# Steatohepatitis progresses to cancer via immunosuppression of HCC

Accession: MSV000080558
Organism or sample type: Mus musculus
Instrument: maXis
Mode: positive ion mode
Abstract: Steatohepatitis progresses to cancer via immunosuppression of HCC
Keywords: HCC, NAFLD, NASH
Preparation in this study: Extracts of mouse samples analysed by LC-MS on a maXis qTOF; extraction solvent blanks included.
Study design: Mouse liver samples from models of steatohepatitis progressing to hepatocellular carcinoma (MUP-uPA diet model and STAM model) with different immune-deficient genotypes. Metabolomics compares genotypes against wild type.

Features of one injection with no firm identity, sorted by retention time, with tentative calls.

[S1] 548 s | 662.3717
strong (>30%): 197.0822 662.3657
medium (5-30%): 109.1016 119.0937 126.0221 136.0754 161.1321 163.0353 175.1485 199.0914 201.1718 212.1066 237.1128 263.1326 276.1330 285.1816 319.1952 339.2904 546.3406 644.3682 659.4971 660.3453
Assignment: Ion formula probably C40H48N5O4+. Another ion of the same compound would help confirm this.
Peak formulas, by exact mass: 109.1016 C8H13+; 136.0754 C8H10NO+; 161.1321 C12H17+; 175.1485 C13H19+; 201.1718 C9H21N4O+; 285.1816 C14H25N2O4+; 319.1952 C20H23N4+; 644.3682 C40H46N5O3+

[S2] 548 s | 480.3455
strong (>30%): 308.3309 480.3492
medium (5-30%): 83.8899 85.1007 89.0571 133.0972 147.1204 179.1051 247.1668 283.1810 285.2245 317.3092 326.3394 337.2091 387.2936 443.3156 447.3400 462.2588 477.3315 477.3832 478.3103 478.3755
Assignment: Ion formula probably C24H51NO6P+. A better scan would help confirm this.

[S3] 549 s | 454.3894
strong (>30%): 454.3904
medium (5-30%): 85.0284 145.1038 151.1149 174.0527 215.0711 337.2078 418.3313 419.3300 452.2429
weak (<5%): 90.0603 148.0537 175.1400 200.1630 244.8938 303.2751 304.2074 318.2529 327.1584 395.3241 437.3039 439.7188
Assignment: Composition C27H52NO4+; not identified further. A better scan would help confirm this.

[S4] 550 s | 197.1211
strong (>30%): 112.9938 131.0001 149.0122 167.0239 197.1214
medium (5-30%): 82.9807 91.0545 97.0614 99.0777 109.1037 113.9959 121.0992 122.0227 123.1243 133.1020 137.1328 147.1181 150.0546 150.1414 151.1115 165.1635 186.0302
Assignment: Unknown.

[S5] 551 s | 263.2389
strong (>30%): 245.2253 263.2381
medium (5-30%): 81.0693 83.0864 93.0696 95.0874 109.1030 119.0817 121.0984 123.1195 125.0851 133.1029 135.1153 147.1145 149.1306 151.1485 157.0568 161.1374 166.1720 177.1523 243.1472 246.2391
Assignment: Composition C18H31O+; not identified further.

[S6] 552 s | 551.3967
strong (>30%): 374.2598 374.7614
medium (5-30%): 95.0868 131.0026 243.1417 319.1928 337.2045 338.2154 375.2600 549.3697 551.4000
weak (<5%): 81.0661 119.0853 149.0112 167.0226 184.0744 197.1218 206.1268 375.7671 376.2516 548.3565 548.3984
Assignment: Ion formula probably C31H56N2O4P+. Another ion of the same compound would help confirm this.
Peak formulas, by exact mass: 95.0868 C7H11+; 551.4000 precursor

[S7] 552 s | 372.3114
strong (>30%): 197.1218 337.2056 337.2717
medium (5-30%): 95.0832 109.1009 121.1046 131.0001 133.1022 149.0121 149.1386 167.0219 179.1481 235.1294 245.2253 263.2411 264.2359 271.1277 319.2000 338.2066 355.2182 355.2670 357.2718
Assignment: Ion formula probably C21H42NO4+. Some main peaks are unassigned, so the spectrum may be mixed.

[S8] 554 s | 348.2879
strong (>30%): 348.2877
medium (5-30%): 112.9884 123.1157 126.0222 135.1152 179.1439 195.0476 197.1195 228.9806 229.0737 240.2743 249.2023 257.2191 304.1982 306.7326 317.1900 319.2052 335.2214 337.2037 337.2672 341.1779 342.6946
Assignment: Ion formula probably C20H39NNaO2+. Another ion of the same compound would help confirm this.

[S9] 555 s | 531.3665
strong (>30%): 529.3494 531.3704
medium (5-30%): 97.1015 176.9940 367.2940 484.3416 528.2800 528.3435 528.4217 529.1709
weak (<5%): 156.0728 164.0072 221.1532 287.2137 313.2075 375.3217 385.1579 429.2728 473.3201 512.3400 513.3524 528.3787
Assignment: Ion formula probably C30H52NaO6+.

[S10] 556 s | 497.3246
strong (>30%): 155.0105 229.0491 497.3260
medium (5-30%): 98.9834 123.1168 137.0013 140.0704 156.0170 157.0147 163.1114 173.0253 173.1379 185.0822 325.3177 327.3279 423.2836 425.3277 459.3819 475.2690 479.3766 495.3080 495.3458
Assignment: Tentatively the lipid LPG O-18:1 (C24H49O8P, [M+H]+).
Peak formulas, by exact mass: 98.9834 H4O4P+; 123.1168 C9H15+; 137.0013 C3H6O4P+; 155.0105 C3H8O5P+; 163.1114 C11H15O+; 185.0822 C9H13O4+; 327.3279 C21H43O2+; 497.3260 precursor

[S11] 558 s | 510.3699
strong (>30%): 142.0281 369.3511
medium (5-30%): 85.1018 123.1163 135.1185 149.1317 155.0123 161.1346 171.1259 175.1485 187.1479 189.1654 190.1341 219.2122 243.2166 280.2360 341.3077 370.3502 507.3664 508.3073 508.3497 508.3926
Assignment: Tentatively CC(C)CCCC(C)C1CCC2C3CC=C4CC(OP(=O)(O)OCCN)CCC4(C)C3CCC12C or a related isomer (C29H52NO4P, [M+H]+). Likely class: Steroids and steroid derivatives.
Peak formulas, by exact mass: 85.1018 C6H13+; 123.1163 C9H15+; 135.1185 C10H15+; 161.1346 C12H17+; 175.1485 C13H19+; 187.1479 C14H19+; 189.1654 C14H21+; 219.2122 C16H27+; 369.3511 C27H45+; 370.3502 C26H44N+
Ranked candidates for C29H52NO4P [M+H]+: CC(C)CCCC(C)C1CCC2C3CC=C4CC(OP(=O)(O)OCCN)CCC4(C)C3CCC12C (14%); other (86%)

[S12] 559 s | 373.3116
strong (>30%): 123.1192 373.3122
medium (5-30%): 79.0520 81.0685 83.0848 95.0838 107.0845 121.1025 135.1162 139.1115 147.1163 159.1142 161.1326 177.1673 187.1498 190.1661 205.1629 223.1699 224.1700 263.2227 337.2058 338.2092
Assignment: Ion formula probably C25H41O2+.

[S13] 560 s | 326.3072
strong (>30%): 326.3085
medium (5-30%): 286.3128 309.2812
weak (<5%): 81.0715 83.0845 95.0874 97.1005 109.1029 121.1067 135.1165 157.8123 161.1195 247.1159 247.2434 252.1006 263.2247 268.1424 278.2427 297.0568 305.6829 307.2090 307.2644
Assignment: Likely formula C20H39NO2 ([M+H]+, ion C20H40NO2+).

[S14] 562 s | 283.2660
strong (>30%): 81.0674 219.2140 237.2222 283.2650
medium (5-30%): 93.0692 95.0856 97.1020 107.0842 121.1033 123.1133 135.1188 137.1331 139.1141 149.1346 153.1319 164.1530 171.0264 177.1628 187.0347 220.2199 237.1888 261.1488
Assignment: Ion formula probably C18H35O2+.

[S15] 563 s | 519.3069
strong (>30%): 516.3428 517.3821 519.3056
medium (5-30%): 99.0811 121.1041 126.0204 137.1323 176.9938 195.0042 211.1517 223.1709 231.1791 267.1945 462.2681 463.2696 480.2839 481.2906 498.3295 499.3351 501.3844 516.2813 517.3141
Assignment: Ion formula probably C24H49NaO8P+. A better scan would help confirm this.
